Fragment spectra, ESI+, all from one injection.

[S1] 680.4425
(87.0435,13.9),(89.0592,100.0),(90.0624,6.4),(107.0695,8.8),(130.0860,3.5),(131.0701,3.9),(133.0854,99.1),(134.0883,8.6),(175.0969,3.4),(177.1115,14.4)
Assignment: Likely formula C30H62O15 ([M+NH4]+, ion C30H66NO15+). Class: Organooxygen compounds. Retention time: 4.3 min.
Candidates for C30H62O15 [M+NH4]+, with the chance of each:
CCOCCOCCOCCOCCOCCOCCOCCOCCOCCOCCOCCOCCOCCOCCO (43%)
OCCOCCOCCOCCOCCOCCOCCCCOCCOCCOCCOCCOCCOCCOCCO (17%)
not listed (40%)
Annotated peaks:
87.0435: C4H7O2+
89.0592: C4H9O2+
107.0695: C4H11O3+
133.0854: C6H13O3+
177.1115: C8H17O4+

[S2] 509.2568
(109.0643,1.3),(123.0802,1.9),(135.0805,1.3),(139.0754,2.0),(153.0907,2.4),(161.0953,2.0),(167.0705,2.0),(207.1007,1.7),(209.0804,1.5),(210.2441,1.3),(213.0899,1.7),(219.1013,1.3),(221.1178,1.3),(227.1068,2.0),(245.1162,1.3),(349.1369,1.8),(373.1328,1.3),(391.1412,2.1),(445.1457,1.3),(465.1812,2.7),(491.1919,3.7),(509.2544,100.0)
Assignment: Best ion formula, uncertain: C21H42NaO12+. Another ion of the same compound would help confirm this. Retention time: 4.3 min.
Annotated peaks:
109.0643: C7H9O+
123.0802: C8H11O+
135.0805: C9H11O+
139.0754: C8H11O2+
153.0907: C9H13O2+
161.0953: C11H13O+
167.0705: C9H11O3+
207.1007: C12H15O3+
209.0804: C11H13O4+
213.0899: C14H13O2+
219.1013: C13H15O3+
245.1162: C15H17O3+
373.1328: C13H25O12+
509.2544: precursor

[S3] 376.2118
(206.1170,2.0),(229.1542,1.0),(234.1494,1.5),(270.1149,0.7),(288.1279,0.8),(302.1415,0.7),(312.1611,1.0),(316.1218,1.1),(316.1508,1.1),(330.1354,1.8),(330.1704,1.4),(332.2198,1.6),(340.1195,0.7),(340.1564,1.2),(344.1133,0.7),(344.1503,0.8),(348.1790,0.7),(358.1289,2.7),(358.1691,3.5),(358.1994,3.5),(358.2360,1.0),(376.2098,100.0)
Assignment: Likely metal adduct ion. Retention time: 4.4 min.

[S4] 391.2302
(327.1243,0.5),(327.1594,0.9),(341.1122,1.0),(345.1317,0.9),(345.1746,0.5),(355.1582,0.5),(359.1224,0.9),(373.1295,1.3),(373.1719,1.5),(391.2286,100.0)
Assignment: Best ion formula, uncertain: C17H36NaO8+. Another ion of the same compound would help confirm this. Retention time: 4.4 min.

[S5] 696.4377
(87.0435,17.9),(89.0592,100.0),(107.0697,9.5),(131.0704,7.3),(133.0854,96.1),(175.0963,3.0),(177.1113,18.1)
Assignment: Likely HO-PEG15-OH, OCCOCCOCCOCCOCCOCCOCCOCCOCCOCCOCCOCCOCCOCCOCCO (C30H62O16, [M+NH4]+). Class: Organooxygen compounds. Retention time: 4.4 min.
Candidates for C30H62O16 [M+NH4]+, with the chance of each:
HO-PEG15-OH, OCCOCCOCCOCCOCCOCCOCCOCCOCCOCCOCCOCCOCCOCCOCCO (89%)
not listed (11%)
Annotated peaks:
87.0435: C4H7O2+
89.0592: C4H9O2+ (*CCOCCO)
107.0697: C4H11O3+ (*OCCOCCO)
131.0704: C6H11O3+
133.0854: C6H13O3+ (*CCOCCOCCO)
177.1113: C8H17O4+ (*CCOCCOCCOCCO)

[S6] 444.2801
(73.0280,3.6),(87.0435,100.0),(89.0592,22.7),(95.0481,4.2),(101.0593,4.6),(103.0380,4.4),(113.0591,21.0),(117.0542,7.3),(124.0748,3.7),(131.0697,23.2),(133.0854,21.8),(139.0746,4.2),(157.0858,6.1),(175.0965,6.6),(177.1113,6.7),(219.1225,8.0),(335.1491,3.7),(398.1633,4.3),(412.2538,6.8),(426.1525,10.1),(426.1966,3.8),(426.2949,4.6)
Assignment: Likely formula C19H38O10 ([M+NH4]+, ion C19H42NO10+). Retention time: 4.4 min.
Annotated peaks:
87.0435: C4H7O2+
89.0592: C4H9O2+
95.0481: C6H7O+
101.0593: C5H9O2+
103.0380: C4H7O3+
113.0591: C6H9O2+
117.0542: C5H9O3+
131.0697: C6H11O3+
133.0854: C6H13O3+
139.0746: C8H11O2+
157.0858: C8H13O3+
175.0965: C8H15O4+
177.1113: C8H17O4+
219.1225: C10H19O5+

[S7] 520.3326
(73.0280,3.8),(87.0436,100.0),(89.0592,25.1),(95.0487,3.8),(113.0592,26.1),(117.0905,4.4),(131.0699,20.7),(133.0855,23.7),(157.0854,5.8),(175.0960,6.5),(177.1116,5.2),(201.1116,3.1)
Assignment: Likely undecaethylene glycol, OCCOCCOCCOCCOCCOCCOCCOCCOCCOCCOCCO (C22H46O12, [M+NH4]+). Class: Organooxygen compounds. Retention time: 4.5 min.
Candidates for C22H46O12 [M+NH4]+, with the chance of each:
undecaethylene glycol, OCCOCCOCCOCCOCCOCCOCCOCCOCCOCCOCCO (71%)
not listed (29%)
Annotated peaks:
87.0436: C4H7O2+
89.0592: C4H9O2+ (*CCOCCO)
113.0592: C6H9O2+
117.0905: C6H13O2+
131.0699: C6H11O3+
133.0855: C6H13O3+ (*CCOCCOCCO)
157.0854: C8H13O3+
175.0960: C8H15O4+
177.1116: C8H17O4+ (*CCOCCOCCOCCO)

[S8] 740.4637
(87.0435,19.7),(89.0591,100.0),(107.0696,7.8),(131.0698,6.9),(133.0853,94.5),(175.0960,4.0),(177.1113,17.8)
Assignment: Likely HO-PEG16-OH, OCCOCCOCCOCCOCCOCCOCCOCCOCCOCCOCCOCCOCCOCCOCCOCCO (C32H66O17, [M+NH4]+). Retention time: 4.5 min.
Candidates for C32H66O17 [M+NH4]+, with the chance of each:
HO-PEG16-OH, OCCOCCOCCOCCOCCOCCOCCOCCOCCOCCOCCOCCOCCOCCOCCOCCO (84%)
not listed (16%)
Annotated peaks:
87.0435: C4H7O2+
89.0591: C4H9O2+ (*CCOCCO)
107.0696: C4H11O3+ (*OCCOCCO)
131.0698: C6H11O3+
133.0853: C6H13O3+ (*CCOCCOCCO)
177.1113: C8H17O4+ (*CCOCCOCCOCCO)

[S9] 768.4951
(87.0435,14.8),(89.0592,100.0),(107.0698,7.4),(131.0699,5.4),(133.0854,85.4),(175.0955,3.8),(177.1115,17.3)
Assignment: Likely formula C34H70O17 ([M+NH4]+, ion C34H74NO17+). Retention time: 4.5 min.
Candidates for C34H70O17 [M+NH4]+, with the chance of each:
CCC(CO)(COCCOCCOCCOCCOCCOCCOCCO)COCCOCCOCCOCCOCCOCCOCCO (in silico) (7%)
CCC(COCCOCCOCCOCCO)(COCCOCCOCCOCCOCCO)COCCOCCOCCOCCOCCO (in silico) (4%)
not listed (89%)
Annotated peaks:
87.0435: C4H7O2+
89.0592: C4H9O2+
107.0698: C4H11O3+
131.0699: C6H11O3+
133.0854: C6H13O3+
177.1115: C8H17O4+

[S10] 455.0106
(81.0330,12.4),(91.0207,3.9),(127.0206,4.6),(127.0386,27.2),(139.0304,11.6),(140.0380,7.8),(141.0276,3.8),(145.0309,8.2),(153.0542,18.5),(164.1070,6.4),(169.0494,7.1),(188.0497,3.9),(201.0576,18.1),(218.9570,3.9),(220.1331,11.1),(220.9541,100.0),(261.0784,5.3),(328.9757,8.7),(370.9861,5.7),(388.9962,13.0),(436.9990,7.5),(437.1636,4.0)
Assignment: Low-mass fragments fit 153.0542 C8H9O3+, 127.0386 C6H7O3+, 81.0330 C5H5O+. Retention time: 4.6 min.

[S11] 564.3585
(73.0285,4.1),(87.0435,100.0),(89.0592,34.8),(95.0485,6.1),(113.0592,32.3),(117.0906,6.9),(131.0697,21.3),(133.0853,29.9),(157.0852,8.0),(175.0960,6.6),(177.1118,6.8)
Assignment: Likely dodecaethylene glycol, OCCOCCOCCOCCOCCOCCOCCOCCOCCOCCOCCOCCO (C24H50O13, [M+NH4]+). Retention time: 4.6 min.
Candidates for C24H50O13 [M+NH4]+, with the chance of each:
dodecaethylene glycol, OCCOCCOCCOCCOCCOCCOCCOCCOCCOCCOCCOCCO (86%)
not listed (14%)
Annotated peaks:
73.0285: C3H5O2+
87.0435: C4H7O2+
89.0592: C4H9O2+ (*CCOCCO)
95.0485: C6H7O+
113.0592: C6H9O2+
117.0906: C6H13O2+
131.0697: C6H11O3+
133.0853: C6H13O3+ (*CCOCCOCCO)
157.0852: C8H13O3+
175.0960: C8H15O4+
177.1118: C8H17O4+ (*CCOCCOCCOCCO)

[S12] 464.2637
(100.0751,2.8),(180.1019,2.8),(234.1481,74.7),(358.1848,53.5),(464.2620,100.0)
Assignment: Best ion formula, uncertain: C25H38NO7+. Retention time: 4.6 min.
Annotated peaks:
234.1481: C14H20NO2+
358.1848: C17H28NO7+
464.2620: precursor

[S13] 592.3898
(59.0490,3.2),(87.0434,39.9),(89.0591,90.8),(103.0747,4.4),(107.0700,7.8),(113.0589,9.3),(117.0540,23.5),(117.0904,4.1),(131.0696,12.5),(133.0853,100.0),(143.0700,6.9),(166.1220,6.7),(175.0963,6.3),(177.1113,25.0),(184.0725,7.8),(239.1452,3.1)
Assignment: [M+NH4]+ of C26H54O13; a weak lead is OCCOCCOCCOCCOCCOCCCCOCCOCCOCCOCCOCCOCCO or something close to it. Class: Organooxygen compounds. Retention time: 4.7 min.
Annotated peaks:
87.0434: C4H7O2+
89.0591: C4H9O2+
103.0747: C5H11O2+
107.0700: C4H11O3+
113.0589: C6H9O2+
117.0540: C5H9O3+
117.0904: C6H13O2+
131.0696: C6H11O3+
133.0853: C6H13O3+
143.0700: C7H11O3+
166.1220: C10H16NO+
175.0963: C8H15O4+
177.1113: C8H17O4+

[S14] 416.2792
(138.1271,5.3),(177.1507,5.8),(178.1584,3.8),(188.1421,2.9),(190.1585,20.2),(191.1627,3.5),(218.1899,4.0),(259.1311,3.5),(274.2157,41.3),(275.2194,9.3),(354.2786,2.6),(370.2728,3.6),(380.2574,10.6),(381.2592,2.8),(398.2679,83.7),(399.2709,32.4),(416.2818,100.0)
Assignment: Precursor loses H2O to 398.2679, 2 H2O to 380.2574. Low-mass fragments fit 138.1271 C9H16N+. Retention time: 4.7 min.

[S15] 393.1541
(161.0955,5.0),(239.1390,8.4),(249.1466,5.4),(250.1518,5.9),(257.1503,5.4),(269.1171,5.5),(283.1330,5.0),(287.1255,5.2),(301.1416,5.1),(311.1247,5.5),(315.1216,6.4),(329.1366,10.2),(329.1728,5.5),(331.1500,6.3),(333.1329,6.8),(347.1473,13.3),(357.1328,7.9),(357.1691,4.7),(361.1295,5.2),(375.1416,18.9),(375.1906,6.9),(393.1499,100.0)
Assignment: Precursor loses H2O to 375.1416, CH2O2 to 347.1473, CH2O2 + H2O to 329.1366. Retention time: 4.7 min.

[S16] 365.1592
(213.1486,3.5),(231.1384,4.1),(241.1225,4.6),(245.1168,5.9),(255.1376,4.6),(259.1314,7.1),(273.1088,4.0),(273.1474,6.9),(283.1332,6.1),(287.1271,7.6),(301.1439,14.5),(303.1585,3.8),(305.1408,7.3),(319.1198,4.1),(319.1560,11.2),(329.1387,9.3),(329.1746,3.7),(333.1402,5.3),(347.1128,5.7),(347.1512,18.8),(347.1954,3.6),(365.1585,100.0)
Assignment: The ion is C19H25O7+. This scan alone may not settle the call. Retention time: 4.7 min.

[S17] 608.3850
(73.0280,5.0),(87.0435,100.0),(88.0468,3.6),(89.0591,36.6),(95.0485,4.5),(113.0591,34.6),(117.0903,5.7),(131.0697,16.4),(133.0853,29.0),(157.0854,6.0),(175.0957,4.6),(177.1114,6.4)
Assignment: Likely HO-PEG13-OH, OCCOCCOCCOCCOCCOCCOCCOCCOCCOCCOCCOCCOCCO (C26H54O14, [M+NH4]+). Class: Organooxygen compounds. Retention time: 4.7 min.
Candidates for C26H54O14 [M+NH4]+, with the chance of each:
HO-PEG13-OH, OCCOCCOCCOCCOCCOCCOCCOCCOCCOCCOCCOCCOCCO (79%)
not listed (21%)
Annotated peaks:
73.0280: C3H5O2+
87.0435: C4H7O2+
89.0591: C4H9O2+ (*CCOCCO)
95.0485: C6H7O+
113.0591: C6H9O2+
117.0903: C6H13O2+
131.0697: C6H11O3+
133.0853: C6H13O3+ (*CCOCCOCCO)
157.0854: C8H13O3+
175.0957: C8H15O4+
177.1114: C8H17O4+ (*CCOCCOCCOCCO)

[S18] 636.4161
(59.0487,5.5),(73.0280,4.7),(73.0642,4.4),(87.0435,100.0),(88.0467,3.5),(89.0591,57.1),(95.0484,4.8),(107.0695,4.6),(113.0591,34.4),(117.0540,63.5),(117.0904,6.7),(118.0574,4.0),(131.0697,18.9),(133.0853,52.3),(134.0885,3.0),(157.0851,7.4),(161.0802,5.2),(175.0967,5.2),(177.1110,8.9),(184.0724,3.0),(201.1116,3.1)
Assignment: Best ion formula, uncertain: C28H62NO14+. The call may need more than this one scan. Retention time: 4.8 min.
Candidates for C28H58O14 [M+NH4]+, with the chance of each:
COCCOCCOCCOCCOCCOCCOCCOCCOCCOCCOCCOCCOCCOC (26%)
not listed (74%)
Annotated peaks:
59.0487: C3H7O+
73.0280: C3H5O2+
73.0642: C4H9O+
87.0435: C4H7O2+
89.0591: C4H9O2+
95.0484: C6H7O+
107.0695: C4H11O3+
113.0591: C6H9O2+
117.0540: C5H9O3+
117.0904: C6H13O2+
131.0697: C6H11O3+
133.0853: C6H13O3+
157.0851: C8H13O3+
161.0802: C7H13O4+
175.0967: C8H15O4+
177.1110: C8H17O4+

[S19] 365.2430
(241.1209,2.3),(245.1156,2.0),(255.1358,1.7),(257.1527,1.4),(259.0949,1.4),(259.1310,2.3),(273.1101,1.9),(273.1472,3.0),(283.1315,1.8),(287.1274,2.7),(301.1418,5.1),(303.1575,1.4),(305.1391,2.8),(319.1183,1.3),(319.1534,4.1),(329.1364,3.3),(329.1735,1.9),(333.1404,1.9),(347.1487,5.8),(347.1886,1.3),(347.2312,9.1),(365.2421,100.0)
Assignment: Probably not a sample metabolite as such: calcium adduct ion, CaC14H37N4O4+. Retention time: 4.8 min.

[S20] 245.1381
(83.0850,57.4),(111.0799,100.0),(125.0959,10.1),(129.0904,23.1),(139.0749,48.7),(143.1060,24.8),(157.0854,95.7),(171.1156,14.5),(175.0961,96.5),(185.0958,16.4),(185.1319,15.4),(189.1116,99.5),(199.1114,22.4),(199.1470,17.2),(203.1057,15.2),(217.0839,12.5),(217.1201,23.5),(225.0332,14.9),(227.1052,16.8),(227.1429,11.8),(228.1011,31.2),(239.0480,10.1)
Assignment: Precursor loses C6H10O5 to 83.0850. Formula candidates: C12H21O5+ (56% of fragment height). If right, neutral C12H20O5, [M+H]+. Under C12H21O5+: main product ions: 189.1116 C9H17O4+, 175.0961 C8H15O4+, 157.0854 C8H13O3+, 143.1060 C8H15O2+, 139.0749 C8H11O2+, 129.0904 C7H13O2+, 125.0959 C8H13O+, 111.0799 C7H11O+, 83.0850 C6H11+. Retention time: 4.9 min.

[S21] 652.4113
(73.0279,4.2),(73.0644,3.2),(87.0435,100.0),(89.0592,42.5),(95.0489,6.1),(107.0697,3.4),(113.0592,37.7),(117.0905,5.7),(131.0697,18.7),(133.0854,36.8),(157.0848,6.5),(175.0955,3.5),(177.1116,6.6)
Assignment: Tentatively HO-PEG14-OH, OCCOCCOCCOCCOCCOCCOCCOCCOCCOCCOCCOCCOCCOCCO (C28H58O15, [M+NH4]+). Class: Organooxygen compounds. Retention time: 4.9 min.
Candidates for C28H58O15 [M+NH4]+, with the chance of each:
HO-PEG14-OH, OCCOCCOCCOCCOCCOCCOCCOCCOCCOCCOCCOCCOCCOCCO (69%)
not listed (31%)
Annotated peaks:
73.0279: C3H5O2+
87.0435: C4H7O2+
89.0592: C4H9O2+
95.0489: C6H7O+
113.0592: C6H9O2+
117.0905: C6H13O2+
131.0697: C6H11O3+
133.0854: C6H13O3+
157.0848: C8H13O3+
177.1116: C8H17O4+

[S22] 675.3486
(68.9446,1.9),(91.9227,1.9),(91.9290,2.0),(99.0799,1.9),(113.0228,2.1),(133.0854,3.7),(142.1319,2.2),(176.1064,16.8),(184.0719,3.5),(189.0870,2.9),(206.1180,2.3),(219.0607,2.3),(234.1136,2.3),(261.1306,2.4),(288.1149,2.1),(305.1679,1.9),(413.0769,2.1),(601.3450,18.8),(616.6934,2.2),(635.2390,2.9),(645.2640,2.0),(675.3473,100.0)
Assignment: Precursor loses C2H2O3 to 601.3450. Low-mass fragments fit 133.0854 C6H13O3+, 113.0228 C5H5O3+, 99.0799 C6H11O+. Retention time: 4.9 min.

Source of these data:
Source given for the study: environmental samples
MS platform: LTQ Orbitrap Elite
Preparation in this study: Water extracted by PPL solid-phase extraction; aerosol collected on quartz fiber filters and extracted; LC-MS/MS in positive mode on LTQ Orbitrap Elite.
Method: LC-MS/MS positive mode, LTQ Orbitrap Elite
Site: Imperial Beach
Material: seawater or river water
Extract: PPL solid-phase extraction
Latitude and longitude as deposited: 32.58 N, 117.14 W
Setting: pier ocean water
Title: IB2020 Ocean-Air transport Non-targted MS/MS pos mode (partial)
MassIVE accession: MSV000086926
